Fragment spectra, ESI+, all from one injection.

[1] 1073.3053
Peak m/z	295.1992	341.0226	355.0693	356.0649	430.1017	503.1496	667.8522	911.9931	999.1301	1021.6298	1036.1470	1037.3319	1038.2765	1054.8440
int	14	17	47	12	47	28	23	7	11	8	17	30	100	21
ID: Neutral losses: H2O + NH3 to 1038.2765, HCl to 1037.3319. RT = 20.5 min

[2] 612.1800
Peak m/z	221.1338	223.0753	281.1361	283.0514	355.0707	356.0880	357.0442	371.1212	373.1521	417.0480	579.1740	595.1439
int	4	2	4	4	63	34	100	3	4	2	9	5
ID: Reads as siloxane background ion. This scan alone may not settle the call. RT = 20.6 min

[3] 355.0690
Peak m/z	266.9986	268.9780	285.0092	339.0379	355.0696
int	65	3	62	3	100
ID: Reads as siloxane background ion. RT = 20.6 min

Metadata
Instrument: LTQ Velos ETD
Run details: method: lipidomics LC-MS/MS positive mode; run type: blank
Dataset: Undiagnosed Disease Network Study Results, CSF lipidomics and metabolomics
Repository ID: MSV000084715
